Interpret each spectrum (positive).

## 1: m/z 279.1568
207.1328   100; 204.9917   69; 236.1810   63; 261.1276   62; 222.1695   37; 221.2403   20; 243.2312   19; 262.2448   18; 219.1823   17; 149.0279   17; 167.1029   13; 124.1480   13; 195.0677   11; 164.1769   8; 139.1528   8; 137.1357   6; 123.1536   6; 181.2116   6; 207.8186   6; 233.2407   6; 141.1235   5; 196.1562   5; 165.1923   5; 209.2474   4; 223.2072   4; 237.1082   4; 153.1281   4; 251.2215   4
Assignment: Ion formula probably C16H23O4+. A better scan would help confirm this. Much of the strong signal is not assigned to this ion. Observed at 508 s.

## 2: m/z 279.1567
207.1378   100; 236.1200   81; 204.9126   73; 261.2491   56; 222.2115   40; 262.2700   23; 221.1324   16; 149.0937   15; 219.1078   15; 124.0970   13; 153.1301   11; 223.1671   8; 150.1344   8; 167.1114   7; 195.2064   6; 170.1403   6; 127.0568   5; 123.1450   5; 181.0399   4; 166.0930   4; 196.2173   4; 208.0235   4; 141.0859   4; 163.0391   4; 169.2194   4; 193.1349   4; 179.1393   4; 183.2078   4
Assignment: Ion formula probably C16H23O4+. Much of the strong signal is not assigned to this ion. Observed at 370 s.

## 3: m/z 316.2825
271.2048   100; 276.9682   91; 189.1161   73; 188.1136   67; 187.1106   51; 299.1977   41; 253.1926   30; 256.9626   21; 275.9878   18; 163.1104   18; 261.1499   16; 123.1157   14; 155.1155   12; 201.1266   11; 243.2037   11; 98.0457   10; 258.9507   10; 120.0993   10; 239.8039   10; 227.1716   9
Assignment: No annotation. Observed at 496 s.

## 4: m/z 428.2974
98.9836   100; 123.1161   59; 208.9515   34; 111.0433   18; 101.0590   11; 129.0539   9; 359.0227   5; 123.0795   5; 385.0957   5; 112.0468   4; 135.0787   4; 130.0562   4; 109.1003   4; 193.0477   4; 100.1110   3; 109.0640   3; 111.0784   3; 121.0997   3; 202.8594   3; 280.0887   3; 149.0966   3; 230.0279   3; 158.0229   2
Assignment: Low-mass fragments fit 129.0539 C6H9O3+, 123.1161 C9H15+, 111.0433 C6H7O2+, 101.0590 C5H9O2+. Observed at 420 s.

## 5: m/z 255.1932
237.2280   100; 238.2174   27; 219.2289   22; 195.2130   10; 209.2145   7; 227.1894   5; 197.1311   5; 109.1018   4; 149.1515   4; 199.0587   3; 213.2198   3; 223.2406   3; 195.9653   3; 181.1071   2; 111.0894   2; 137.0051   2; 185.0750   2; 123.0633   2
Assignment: The ion is C15H27O3+. A better scan would help confirm this. Much of the strong signal is not assigned to this ion. Observed at 441 s.

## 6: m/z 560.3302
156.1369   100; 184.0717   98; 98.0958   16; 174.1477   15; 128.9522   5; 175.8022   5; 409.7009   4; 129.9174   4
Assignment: Candidate ion formulas, none certain: C28H51NO8P+, score 0.57. Top candidate: [M+H]+ of C28H50NO8P. If C28H51NO8P+: main product ions: 184.0717 C5H15NO4P+, 174.1477 C9H20NO2+, 156.1369 C9H18NO+, 98.0958 C6H12N+. Observed at 525 s.

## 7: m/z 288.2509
106.0856   100 "C4H12NO2+"; 227.1986   38 "C14H27O2+ (C2H7NO lost)"; 288.2513   27 "C16H34NO3+ precursor"; 270.2406   5 "C16H32NO2+ (H2O lost)"; 178.0695   4; 200.1416   4; 218.1518   3; 252.2669   3; 232.1677   2
Assignment: Likely Lauryl diethanolamide, CCCCCCCCCCCC(=O)N(CCO)CCO or a close isomer (C16H33NO3, [M+H]+). Confidence 0.82. Observed at 539 s.
Possible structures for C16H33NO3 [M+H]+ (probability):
- 0.43 Lauryl diethanolamide, CCCCCCCCCCCC(=O)N(CCO)CCO
- 0.57 none of these

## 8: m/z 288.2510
106.0856   100 "C4H12NO2+"; 288.2514   50 "C16H34NO3+ precursor"; 227.1986   32 "C14H27O2+ (C2H7NO lost)"; 270.2401   5 "C16H32NO2+ (H2O lost)"; 178.0696   4
Assignment: Likely Lauryl diethanolamide, CCCCCCCCCCCC(=O)N(CCO)CCO or a close isomer (C16H33NO3, [M+H]+). Class: Fatty Acyls. Confidence 0.83. Observed at 459 s.
Possible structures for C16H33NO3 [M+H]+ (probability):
- 0.43 Lauryl diethanolamide, CCCCCCCCCCCC(=O)N(CCO)CCO
- 0.57 none of these

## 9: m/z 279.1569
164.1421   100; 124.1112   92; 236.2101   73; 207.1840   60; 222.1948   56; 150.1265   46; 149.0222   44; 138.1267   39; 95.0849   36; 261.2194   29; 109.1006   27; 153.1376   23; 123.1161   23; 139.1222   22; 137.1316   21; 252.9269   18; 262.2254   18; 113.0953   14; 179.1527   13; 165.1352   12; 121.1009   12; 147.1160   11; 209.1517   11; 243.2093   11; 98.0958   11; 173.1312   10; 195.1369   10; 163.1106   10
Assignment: Ion formula probably C16H23O4+. Observed at 439 s.

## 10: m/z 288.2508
106.0855   100 "C4H12NO2+"; 288.2513   45 "C16H34NO3+ precursor"; 227.1984   30 "C14H27O2+ (C2H7NO lost)"; 270.2405   4 "C16H32NO2+ (H2O lost)"; 178.0694   4; 160.0826   3; 159.0791   2
Assignment: Likely Lauryl diethanolamide, CCCCCCCCCCCC(=O)N(CCO)CCO or a close isomer (C16H33NO3, [M+H]+). Class: Fatty Acyls. Confidence 0.83. Observed at 390 s.
Possible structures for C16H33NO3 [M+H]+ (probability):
- 0.43 Lauryl diethanolamide, CCCCCCCCCCCC(=O)N(CCO)CCO
- 0.57 none of these

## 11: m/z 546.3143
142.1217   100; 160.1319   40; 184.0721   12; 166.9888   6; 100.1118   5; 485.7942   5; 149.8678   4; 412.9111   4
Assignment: Candidate ion formulas, none certain: C27H49NO8P+, score 0.65. Top candidate: [M+H]+ of C27H48NO8P. If C27H49NO8P+: main product ions: 184.0721 C5H15NO4P+, 166.9888 C7H4O3P+, 160.1319 C8H18NO2+, 142.1217 C8H16NO+, 100.1118 C6H14N+. Observed at 540 s.

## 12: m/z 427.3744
111.0433   100 "C6H7O2+"; 101.0591   81 "C5H9O2+"; 129.0537   46 "C6H9O3+"; 416.9461   5; 333.8391   5; 94.0701   5; 419.1833   4; 327.7987   4; 110.1062   4; 297.7222   4; 92.8886   4
Assignment: Ion C26H51O4+, likely [M+H]+ of C26H50O4; structure open. Confidence 0.98. Observed at 482 s.
Possible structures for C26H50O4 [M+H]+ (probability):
- 0.21 bis(8-methylnonyl) hexanedioate, CC(C)CCCCCCCOC(=O)CCCCC(=O)OCCCCCCCC(C)C
- 0.08 didecyl hexanedioate, CCCCCCCCCCOC(=O)CCCCC(=O)OCCCCCCCCCC
- 0.03 bis(5-methyl-2-propan-2-ylhexyl) hexanedioate, CC(C)CCC(COC(=O)CCCCC(=O)OCC(CCC(C)C)C(C)C)C(C)C
- 0.68 none of these

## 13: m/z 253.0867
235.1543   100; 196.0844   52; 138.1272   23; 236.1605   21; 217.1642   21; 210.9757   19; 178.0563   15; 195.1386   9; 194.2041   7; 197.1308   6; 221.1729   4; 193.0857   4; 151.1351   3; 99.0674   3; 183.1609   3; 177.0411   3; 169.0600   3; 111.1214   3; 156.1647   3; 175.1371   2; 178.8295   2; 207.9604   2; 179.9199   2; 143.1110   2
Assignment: Mass differences fit C2H5NO2 to 178.0563. Observed at 413 s.

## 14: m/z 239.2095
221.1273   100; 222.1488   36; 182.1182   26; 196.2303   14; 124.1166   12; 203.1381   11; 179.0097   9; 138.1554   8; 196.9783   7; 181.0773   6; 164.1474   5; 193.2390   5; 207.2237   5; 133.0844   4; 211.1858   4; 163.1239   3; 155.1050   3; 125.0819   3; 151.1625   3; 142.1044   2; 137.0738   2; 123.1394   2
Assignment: The ion is C14H27N2O+. A better scan would help confirm this. Much of the strong signal is not assigned to this ion. Observed at 396 s.

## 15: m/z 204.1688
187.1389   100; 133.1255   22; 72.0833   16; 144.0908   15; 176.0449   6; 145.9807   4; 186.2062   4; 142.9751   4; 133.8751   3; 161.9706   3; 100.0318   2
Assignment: The ion is C9H22N3O2+. A better scan would help confirm this. Observed at 383 s.

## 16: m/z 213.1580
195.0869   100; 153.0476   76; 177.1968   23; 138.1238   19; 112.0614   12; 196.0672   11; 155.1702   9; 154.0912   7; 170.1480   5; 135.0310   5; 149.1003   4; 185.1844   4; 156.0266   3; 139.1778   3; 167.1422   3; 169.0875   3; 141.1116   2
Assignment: The ion is C11H21N2O2+. A better scan would help confirm this. Much of the strong signal is not assigned to this ion. Observed at 485 s.

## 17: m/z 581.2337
283.1054   100 "C16H15N2O3+"; 253.0949   88 "C15H13N2O2+"; 295.1053   60 "C17H15N2O3+"; 581.2345   33 "C33H33N4O6+ precursor"; 241.0947   30 "C14H13N2O2+"; 430.1724   25 "C25H24N3O4+"; 299.1364   18 "C17H19N2O3+"; 297.1211   17 "C17H17N2O3+"; 537.2435   12; 463.2111   11; 522.2245   10; 563.2288   6; 255.1108   6 "C15H15N2O2+"; 521.2136   4; 508.2047   4; 445.2400   3; 229.0934   3; 446.1627   3; 404.1563   3; 476.3713   3; 258.1097   3; 345.8146   3; 104.1000   3; 210.8533   3; 190.0355   2; 270.0921   2
Assignment: Ion C33H33N4O6+, likely [M+H]+ of C33H32N4O6; structure open. Confidence 0.74. Observed at 368 s.
Possible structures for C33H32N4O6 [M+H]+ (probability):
- 0.07 C#CC1=C(C)C(=O)NC1=Cc1[nH]c(C=C2N=C(C=C3NC(=O)C(C=C)=C3C)C(C)=C2CCC(=O)O)c(CCC(=O)O)c1C (in silico)
- 0.03 C=CC1=C(C)C(=Cc2[nH]c(C=C3NC(=O)C(C=CC(=O)O)=C3C)c(C)c2C=C)N=C1C=C1NC(=O)C(CCC(=O)O)=C1C (in silico)
- 0.90 none of these

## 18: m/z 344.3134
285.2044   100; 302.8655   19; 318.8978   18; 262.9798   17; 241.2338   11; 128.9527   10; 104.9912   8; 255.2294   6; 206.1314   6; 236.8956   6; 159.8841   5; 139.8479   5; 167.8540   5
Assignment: Ion formula probably C20H42NO3+. A better scan would help confirm this. Observed at 489 s.

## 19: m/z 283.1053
241.0952   100 "C14H13N2O2+ (C2H2O lost)"; 283.1058   68 "C16H15N2O3+ precursor"; 255.1110   21 "C15H15N2O2+ (CO lost)"; 247.1673   14; 226.0720   11 "C13H10N2O2+•"; 229.1570   7; 237.1819   6; 229.0956   6 "C13H13N2O2+ (C3H2O lost)"; 240.0870   5; 265.1753   5; 213.1006   4 "C13H13N2O+ (C3H2O2 lost)"; 167.1056   4; 109.1004   4; 95.0850   4; 98.9835   3; 121.1004   3; 219.1721   3; 123.1162   3; 163.1471   2; 97.1007   2; 227.1165   2; 135.1168   2; 149.1315   2
Assignment: Ion formula probably C16H15N2O3+. The call may need more than this one scan. Confidence 0.66. Observed at 398 s.

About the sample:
Source: Mus musculus
Study design: Lipidomics of mouse lungs during normal postnatal development, comparing post-natal day 7, day 14 and adult animals. Lipid fractions from a modified Folch extraction were analysed by LC-MS/MS.
Material: lung
Method: LC-MS/MS lipidomics, HSS T3 column, Velos Orbitrap, positive mode
Strain: C57BL/6J
Dataset: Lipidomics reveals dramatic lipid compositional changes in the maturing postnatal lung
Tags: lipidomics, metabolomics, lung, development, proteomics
